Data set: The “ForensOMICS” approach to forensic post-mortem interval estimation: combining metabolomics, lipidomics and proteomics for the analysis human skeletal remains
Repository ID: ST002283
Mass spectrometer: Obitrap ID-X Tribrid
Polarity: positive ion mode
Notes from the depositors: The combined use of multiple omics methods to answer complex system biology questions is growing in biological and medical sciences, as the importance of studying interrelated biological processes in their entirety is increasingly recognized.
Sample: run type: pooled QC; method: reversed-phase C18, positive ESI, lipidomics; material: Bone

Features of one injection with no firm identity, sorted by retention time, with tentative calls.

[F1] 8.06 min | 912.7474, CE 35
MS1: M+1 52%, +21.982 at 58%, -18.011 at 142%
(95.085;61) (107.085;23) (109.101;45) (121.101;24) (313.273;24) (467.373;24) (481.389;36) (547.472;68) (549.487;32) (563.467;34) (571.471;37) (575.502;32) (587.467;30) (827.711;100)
Low-mass fragments fit 121.101 C9H13+, 109.101 C8H13+, 107.085 C8H11+, 95.085 C7H11+. Formula: undetermined. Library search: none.

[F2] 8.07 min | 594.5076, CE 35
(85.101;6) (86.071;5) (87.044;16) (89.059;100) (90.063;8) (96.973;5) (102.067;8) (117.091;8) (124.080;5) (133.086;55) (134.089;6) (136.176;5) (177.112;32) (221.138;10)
Low-mass fragments fit 117.091 C6H13O2+, 89.059 C4H9O2+, 87.044 C4H7O2+, 85.101 C6H13+. Possible markers: 89.059 (polyethylene glycol unit). Formula: undetermined. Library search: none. The spectrum may be mixed.

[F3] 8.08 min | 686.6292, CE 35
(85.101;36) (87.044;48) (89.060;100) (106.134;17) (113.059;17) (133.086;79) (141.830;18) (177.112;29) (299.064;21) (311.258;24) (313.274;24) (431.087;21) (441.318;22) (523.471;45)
Low-mass fragments fit 113.059 C6H9O2+, 89.060 C4H9O2+, 87.044 C4H7O2+, 85.101 C6H13+. Possible markers: 89.060 (polyethylene glycol unit). Formula: undetermined. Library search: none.

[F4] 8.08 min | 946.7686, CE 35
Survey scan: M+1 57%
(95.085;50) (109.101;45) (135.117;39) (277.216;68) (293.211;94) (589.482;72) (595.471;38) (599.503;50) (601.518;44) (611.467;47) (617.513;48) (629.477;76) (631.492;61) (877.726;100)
Ion formula probably C57H104NO9+.

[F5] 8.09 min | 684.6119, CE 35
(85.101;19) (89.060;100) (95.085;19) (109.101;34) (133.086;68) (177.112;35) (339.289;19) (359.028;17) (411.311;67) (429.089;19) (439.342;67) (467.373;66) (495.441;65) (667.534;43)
Peaks explained: 495.441 C31H59O4+, 109.101 C8H13+. C41H82NO6+; most likely C41H78O6 as [M+NH4]+. No structure assigned. The spectrum may be mixed.

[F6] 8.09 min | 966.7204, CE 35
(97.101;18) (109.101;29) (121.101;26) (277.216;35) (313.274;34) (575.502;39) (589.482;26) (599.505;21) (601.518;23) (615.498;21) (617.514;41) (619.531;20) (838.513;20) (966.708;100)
Low-mass fragments fit 121.101 C9H13+, 109.101 C8H13+, 97.101 C7H13+. Formula: undetermined. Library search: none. The spectrum may be mixed.

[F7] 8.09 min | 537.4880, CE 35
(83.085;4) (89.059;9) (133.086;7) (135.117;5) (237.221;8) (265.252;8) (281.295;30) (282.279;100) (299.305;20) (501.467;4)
Ion formula C34H65O4+; adduct and structure open. A better scan would help confirm this. Some main peaks are unassigned, so the spectrum may be mixed. The spectrum may be mixed.

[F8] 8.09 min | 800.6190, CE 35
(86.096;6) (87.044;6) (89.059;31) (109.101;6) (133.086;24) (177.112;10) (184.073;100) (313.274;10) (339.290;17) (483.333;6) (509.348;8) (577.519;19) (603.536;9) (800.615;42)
Ion formula probably C45H87NO8P+. A better scan would help confirm this. The spectrum may be mixed.
